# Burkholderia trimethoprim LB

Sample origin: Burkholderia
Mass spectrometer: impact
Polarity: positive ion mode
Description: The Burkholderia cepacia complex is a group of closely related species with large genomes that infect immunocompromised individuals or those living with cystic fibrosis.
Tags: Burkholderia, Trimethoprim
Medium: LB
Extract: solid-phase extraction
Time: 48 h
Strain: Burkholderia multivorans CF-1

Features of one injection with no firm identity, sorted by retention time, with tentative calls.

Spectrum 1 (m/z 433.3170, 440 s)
(86.097,6) = C5H12N+; (95.085,3) = C7H11+; (110.071,47) = C5H8N3+; (138.066,4) = C6H8N3O+; (166.061,15) = C7H8N3O2+; (178.134,19) = C10H16N3+; (223.156,17) = C11H19N4O+; (234.123,5) = C12H16N3O2+; (251.150,57) = C12H19N4O2+; (252.153,8); (292.238,4) = C17H30N3O+; (433.316,100) = C24H41N4O3+ (precursor)
Result: Best ion formula, uncertain: C24H41N4O3+.

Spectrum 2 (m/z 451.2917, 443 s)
(70.065,12) = C4H8N+; (116.070,15) = C5H10NO2+; (126.066,13) = C5H8N3O+; (167.143,11) = C11H19O+; (168.076,5) = C7H10N3O2+; (178.097,12) = C9H12N3O+; (241.128,7); (388.259,7) = C22H34N3O3+ (loss of CH5NO2); (451.290,100) = C23H39N4O5+ (precursor)
Result: Best ion formula, uncertain: C23H39N4O5+.

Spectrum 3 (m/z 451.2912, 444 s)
(70.065,12) = C4H8N+; (84.081,3) = C5H10N+; (116.071,12) = C5H10NO2+; (126.066,8) = C5H8N3O+; (135.080,3) = C9H11O+; (154.060,3) = C6H8N3O2+; (167.143,10) = C11H19O+; (168.076,5) = C7H10N3O2+; (178.097,13) = C9H12N3O+; (196.106,5); (206.092,3) = C10H12N3O2+; (224.104,4) = C10H14N3O3+; (241.128,4); (336.229,3); (388.261,6) = C22H34N3O3+ (loss of CH5NO2); (451.291,100) = C23H39N4O5+ (precursor)
Result: Best ion formula, uncertain: C23H39N4O5+.

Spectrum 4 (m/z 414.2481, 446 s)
(69.070,3); (83.086,10) = C6H11+; (84.081,12) = C5H10N+; (85.029,4); (95.085,3); (97.102,6) = C7H13+; (102.055,4); (107.086,4) = C8H11+; (113.024,8) = C5H5O3+; (123.079,4); (130.086,4) = C6H12NO2+; (135.080,47) = C9H11O+; (136.084,6); (153.091,4); (167.143,21) = C11H19O+; (179.070,13) = C10H11O3+; (197.081,31) = C10H13O4+; (233.190,5) = C16H25O+; (251.200,4); (295.190,100) = C17H27O4+; (296.194,15); (352.247,4) = C20H34NO4+ (loss of CH2O3); (368.243,10) = C20H34NO5+ (loss of CH2O2); (370.259,7) = C20H36NO5+ (loss of CO2); (380.189,7); (414.249,63) = C21H36NO7+ (precursor)
Result: C21H36NO7+; most likely C21H35NO7 as [M+H]+. No structure assigned.

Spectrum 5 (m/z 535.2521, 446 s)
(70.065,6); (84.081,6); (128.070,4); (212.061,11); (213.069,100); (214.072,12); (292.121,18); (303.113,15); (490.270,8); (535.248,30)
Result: Small ions: 84.081 C5H10N+, 70.065 C4H8N+.

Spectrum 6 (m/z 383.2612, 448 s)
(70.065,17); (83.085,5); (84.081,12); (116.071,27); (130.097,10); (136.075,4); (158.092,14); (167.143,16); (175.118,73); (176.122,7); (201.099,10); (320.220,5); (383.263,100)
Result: Small ions: 158.092 C6H12N3O2+, 130.097 C5H12N3O+, 116.071 C5H10NO2+, 84.081 C5H10N+, 83.085 C6H11+, 70.065 C4H8N+.

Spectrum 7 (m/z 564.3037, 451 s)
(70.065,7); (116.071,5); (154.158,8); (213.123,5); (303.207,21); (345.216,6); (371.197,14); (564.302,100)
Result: Small ions: 116.071 C5H10NO2+, 70.065 C4H8N+.

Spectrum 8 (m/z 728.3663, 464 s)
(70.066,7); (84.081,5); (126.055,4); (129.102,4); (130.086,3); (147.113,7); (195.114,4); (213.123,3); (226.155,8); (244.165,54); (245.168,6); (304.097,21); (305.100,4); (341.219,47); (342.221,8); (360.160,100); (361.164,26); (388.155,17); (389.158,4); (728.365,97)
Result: Small ions: 147.113 C6H15N2O2+, 84.081 C5H10N+, 70.066 C4H8N+.

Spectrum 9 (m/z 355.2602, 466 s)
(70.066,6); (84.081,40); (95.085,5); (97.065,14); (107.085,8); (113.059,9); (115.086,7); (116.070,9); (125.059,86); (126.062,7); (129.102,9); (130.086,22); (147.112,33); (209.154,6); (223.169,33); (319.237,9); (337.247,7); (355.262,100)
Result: Ranked ion formulas (unconfirmed): C19H35N2O4+ 0.79. The first would be C19H34N2O4 as [M+H]+. Under C19H35N2O4+: fragments: 337.247 C19H33N2O3+, 319.237 C19H31N2O2+, 223.169 C14H23O2+, 209.154 C13H21O2+, 147.112 C6H15N2O2+, 130.086 C6H12NO2+, 129.102 C6H13N2O+, 125.059 C7H9O2+, 116.070 C5H10NO2+, 115.086 C5H11N2O+, 113.059 C6H9O2+, 107.085 C8H11+, 97.065 C6H9O+, 95.085 C7H11+, 84.081 C5H10N+, 70.066 C4H8N+. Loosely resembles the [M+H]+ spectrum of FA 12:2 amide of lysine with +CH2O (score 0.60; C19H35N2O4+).

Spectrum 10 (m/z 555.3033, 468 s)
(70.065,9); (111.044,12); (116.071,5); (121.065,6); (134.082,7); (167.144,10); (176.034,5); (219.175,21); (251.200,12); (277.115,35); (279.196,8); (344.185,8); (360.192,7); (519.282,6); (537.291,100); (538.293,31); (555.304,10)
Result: Neutral losses: H2O to 537.291. Small ions: 167.144 C11H19O+, 121.065 C8H9O+, 70.065 C4H8N+.

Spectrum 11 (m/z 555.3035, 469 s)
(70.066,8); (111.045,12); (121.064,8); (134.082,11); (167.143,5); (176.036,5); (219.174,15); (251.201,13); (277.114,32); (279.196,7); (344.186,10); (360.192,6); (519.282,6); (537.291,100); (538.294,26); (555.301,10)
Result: Small ions: 134.082 C5H12NO3+, 111.045 C6H7O2+, 70.066 C4H8N+. Ranked ion formulas (unconfirmed): C26H43N4O9+ 0.20.

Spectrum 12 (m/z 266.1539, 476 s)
(77.039,5) = C6H5+; (91.054,10) = C7H7+; (93.070,20) = C7H9+; (144.081,14) = C10H10N+; (173.083,39) = C11H11NO+•; (174.090,20) = C11H12NO+ (loss of C7H8); (186.091,5) = C12H12NO+ (loss of C6H8); (197.083,5) = C13H11NO+•; (266.154,100) = C18H20NO+ (precursor)
Result: C18H20NO+; most likely C18H19NO as [M+H]+. No structure assigned.

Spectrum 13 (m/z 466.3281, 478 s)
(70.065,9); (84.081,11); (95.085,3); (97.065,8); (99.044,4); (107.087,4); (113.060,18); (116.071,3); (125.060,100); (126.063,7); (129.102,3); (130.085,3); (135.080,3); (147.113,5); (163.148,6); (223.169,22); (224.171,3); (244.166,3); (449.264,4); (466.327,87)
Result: Ranked ion formulas (unconfirmed): C25H44N3O5+ 0.62. The first would be C25H43N3O5 as [M+H]+. Under C25H44N3O5+: peaks explained: 223.169 C14H23O2+, 163.148 C12H19+, 147.113 C6H15N2O2+, 125.060 C7H9O2+, 113.060 C6H9O2+, 97.065 C6H9O+, 84.081 C5H10N+, 70.065 C4H8N+.

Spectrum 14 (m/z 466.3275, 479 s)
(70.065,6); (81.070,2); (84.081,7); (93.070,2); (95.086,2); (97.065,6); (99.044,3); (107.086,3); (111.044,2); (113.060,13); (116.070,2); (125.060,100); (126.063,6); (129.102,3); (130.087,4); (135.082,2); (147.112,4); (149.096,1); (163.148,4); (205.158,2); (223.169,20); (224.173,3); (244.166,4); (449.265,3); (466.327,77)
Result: Small ions: 125.060 C7H9O2+, 113.060 C6H9O2+, 97.065 C6H9O+, 84.081 C5H10N+, 70.065 C4H8N+. Ranked ion formulas (unconfirmed): C25H44N3O5+ 0.48.

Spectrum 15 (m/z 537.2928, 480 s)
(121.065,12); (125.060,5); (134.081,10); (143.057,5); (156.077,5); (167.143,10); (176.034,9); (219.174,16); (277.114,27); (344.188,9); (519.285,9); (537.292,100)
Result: Small ions: 134.081 C5H12NO3+, 125.060 C7H9O2+, 121.065 C8H9O+. Ranked ion formulas (unconfirmed): C26H41N4O8+ 0.14.
